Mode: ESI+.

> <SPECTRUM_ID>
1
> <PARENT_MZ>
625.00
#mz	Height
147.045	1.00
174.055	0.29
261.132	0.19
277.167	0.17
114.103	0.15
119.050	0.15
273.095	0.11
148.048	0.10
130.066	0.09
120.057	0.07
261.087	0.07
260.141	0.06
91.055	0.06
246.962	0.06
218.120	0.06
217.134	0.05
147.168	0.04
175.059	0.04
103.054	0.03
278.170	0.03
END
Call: Likely inorganic or metal-containing ion. This scan alone may not settle the call. (p = 0.78). Retention time: 2.8 min.

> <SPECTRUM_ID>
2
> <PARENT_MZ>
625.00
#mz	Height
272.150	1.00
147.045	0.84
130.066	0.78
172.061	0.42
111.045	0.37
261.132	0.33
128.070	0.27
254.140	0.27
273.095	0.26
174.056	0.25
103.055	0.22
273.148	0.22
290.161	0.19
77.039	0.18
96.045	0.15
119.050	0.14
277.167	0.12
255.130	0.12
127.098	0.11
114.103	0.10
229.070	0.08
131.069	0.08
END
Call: Likely inorganic or metal-containing ion. This scan alone may not settle the call. (p = 0.78). Retention time: 2.7 min.

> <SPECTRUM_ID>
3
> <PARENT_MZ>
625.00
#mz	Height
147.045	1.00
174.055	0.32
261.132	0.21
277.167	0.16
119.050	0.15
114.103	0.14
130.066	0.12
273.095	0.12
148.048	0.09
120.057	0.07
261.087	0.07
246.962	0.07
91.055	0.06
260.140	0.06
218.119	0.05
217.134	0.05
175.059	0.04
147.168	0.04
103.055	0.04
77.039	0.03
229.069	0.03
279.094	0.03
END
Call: Likely inorganic or metal-containing ion. This scan alone may not settle the call. (p = 0.78). Retention time: 2.8 min.

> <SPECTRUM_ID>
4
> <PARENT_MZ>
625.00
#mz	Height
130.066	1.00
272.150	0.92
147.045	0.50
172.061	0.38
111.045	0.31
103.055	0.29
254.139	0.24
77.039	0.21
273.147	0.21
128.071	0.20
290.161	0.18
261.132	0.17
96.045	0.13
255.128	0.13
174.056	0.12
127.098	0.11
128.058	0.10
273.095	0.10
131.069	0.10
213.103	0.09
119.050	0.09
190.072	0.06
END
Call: Likely inorganic or metal-containing ion. This scan alone may not settle the call. (p = 0.78). Retention time: 2.7 min.

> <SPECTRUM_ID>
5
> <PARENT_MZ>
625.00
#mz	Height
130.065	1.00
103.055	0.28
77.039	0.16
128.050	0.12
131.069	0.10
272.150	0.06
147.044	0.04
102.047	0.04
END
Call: Likely inorganic or metal-containing ion. This scan alone may not settle the call. (p = 0.78). Retention time: 2.7 min.

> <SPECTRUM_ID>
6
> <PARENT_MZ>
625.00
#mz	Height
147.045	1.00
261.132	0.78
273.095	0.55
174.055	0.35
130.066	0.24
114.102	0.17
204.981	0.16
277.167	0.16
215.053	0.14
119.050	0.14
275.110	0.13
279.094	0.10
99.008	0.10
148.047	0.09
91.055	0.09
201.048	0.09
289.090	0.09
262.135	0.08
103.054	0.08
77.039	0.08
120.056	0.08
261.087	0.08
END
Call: Likely inorganic or metal-containing ion. This scan alone may not settle the call. (p = 0.78). Retention time: 2.8 min.

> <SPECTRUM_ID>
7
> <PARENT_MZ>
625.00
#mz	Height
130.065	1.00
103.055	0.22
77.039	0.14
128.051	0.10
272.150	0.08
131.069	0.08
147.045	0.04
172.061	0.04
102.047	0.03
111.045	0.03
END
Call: Likely inorganic or metal-containing ion. This scan alone may not settle the call. (p = 0.78). Retention time: 2.7 min.

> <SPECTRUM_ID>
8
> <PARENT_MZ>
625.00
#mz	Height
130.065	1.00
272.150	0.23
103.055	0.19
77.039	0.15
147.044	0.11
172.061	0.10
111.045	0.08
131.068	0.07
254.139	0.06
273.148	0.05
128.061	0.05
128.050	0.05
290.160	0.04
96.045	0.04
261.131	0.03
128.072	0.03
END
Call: Likely inorganic or metal-containing ion. This scan alone may not settle the call. (p = 0.78). Retention time: 2.7 min.

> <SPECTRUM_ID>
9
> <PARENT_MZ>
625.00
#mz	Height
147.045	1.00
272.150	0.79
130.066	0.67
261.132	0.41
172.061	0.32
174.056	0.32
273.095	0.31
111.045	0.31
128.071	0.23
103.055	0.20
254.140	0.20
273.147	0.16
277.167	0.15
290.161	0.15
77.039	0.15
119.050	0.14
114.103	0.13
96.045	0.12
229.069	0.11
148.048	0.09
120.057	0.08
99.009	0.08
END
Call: Likely inorganic or metal-containing ion. This scan alone may not settle the call. (p = 0.78). Retention time: 2.7 min.

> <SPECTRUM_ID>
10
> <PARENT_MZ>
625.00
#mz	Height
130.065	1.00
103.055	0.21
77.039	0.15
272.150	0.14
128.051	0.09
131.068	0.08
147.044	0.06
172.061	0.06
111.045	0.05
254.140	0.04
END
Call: Likely inorganic or metal-containing ion. This scan alone may not settle the call. (p = 0.78). Retention time: 2.7 min.

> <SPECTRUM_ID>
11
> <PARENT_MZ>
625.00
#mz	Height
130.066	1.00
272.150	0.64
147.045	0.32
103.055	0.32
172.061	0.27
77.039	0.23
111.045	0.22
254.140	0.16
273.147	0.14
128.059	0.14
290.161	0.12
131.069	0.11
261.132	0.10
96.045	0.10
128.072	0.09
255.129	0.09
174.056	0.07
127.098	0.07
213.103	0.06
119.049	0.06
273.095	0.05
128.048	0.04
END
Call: Likely inorganic or metal-containing ion. This scan alone may not settle the call. (p = 0.78). Retention time: 2.7 min.

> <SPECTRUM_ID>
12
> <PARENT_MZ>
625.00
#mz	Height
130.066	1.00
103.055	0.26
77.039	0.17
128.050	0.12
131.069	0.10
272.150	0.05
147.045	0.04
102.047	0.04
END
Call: Likely inorganic or metal-containing ion. This scan alone may not settle the call. (p = 0.78). Retention time: 2.7 min.

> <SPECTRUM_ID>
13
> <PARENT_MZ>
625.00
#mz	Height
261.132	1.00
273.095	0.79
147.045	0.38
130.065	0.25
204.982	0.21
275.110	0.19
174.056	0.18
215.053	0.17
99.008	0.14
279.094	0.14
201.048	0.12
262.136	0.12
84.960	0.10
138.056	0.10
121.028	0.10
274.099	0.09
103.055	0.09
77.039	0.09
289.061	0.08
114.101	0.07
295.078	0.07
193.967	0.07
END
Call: Likely inorganic or metal-containing ion. This scan alone may not settle the call. (p = 0.78). Retention time: 2.8 min.

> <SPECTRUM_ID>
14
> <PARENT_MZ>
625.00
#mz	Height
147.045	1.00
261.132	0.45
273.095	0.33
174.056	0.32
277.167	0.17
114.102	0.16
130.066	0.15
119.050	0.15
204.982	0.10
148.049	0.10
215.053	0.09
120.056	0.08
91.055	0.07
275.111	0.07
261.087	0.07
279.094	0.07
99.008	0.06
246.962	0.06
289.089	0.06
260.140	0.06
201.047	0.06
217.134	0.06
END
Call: Likely inorganic or metal-containing ion. This scan alone may not settle the call. (p = 0.78). Retention time: 2.8 min.

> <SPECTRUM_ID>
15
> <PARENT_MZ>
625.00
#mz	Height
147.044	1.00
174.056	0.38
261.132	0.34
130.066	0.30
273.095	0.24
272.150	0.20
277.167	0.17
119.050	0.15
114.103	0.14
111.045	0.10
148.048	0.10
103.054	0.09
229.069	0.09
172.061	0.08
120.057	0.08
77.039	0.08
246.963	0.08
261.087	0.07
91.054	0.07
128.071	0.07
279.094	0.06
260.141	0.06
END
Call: Likely inorganic or metal-containing ion. This scan alone may not settle the call. (p = 0.78). Retention time: 2.7 min.

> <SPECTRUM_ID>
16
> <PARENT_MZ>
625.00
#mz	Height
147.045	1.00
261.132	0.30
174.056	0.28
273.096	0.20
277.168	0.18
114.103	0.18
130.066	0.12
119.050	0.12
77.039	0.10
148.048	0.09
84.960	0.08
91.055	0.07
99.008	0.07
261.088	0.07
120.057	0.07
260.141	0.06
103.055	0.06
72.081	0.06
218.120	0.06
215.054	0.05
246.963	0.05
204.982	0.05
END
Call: Likely inorganic or metal-containing ion. This scan alone may not settle the call. (p = 0.78). Retention time: 2.8 min.

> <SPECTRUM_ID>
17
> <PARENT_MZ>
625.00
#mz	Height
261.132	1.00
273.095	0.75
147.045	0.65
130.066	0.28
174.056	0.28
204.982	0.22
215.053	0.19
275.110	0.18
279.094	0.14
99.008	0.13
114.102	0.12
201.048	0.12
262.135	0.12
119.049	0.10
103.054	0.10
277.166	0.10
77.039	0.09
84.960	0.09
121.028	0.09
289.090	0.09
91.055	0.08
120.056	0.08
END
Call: Likely inorganic or metal-containing ion. This scan alone may not settle the call. (p = 0.78). Retention time: 2.8 min.

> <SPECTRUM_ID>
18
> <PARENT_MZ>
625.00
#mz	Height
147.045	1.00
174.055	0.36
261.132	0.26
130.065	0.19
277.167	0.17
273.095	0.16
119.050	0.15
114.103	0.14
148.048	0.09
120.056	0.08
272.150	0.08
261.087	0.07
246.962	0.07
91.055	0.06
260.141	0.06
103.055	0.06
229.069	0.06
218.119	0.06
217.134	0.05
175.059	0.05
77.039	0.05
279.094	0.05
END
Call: Likely inorganic or metal-containing ion. This scan alone may not settle the call. (p = 0.78). Retention time: 2.8 min.

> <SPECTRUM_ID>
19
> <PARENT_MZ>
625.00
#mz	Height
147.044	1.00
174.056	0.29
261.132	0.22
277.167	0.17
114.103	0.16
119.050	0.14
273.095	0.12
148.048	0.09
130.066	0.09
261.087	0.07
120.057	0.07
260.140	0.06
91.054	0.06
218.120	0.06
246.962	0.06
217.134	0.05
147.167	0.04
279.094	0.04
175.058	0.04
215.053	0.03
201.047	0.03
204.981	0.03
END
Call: Likely inorganic or metal-containing ion. This scan alone may not settle the call. (p = 0.78). Retention time: 2.8 min.

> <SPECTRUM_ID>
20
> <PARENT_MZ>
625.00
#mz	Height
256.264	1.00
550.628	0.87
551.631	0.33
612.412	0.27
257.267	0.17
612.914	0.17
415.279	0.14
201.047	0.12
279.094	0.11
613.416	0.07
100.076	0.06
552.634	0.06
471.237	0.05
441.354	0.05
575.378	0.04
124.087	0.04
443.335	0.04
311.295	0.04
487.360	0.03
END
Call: Likely siloxane background ion. This scan alone may not settle the call. (p = 0.93). Retention time: 12.5 min.

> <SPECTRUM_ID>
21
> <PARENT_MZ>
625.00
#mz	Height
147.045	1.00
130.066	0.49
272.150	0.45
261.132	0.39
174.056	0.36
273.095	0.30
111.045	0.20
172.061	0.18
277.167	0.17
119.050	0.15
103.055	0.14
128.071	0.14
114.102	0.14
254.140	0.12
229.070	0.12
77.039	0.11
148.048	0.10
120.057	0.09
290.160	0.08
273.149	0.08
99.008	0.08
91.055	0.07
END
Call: Likely inorganic or metal-containing ion. This scan alone may not settle the call. (p = 0.78). Retention time: 2.7 min.

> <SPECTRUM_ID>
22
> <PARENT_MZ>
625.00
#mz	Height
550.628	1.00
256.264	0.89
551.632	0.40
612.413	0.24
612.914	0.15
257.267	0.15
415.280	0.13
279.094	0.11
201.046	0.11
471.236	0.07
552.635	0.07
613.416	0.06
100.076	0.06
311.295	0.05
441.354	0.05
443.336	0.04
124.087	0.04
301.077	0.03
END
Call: Likely siloxane background ion. This scan alone may not settle the call. (p = 0.93). Retention time: 12.4 min.

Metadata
Source given for the study: cover crops
Material: root exudate
Setting: hydroponic
Method: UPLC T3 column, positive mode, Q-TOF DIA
Title: CoverCrop RootExudates LCMS/MS DIA
Accession: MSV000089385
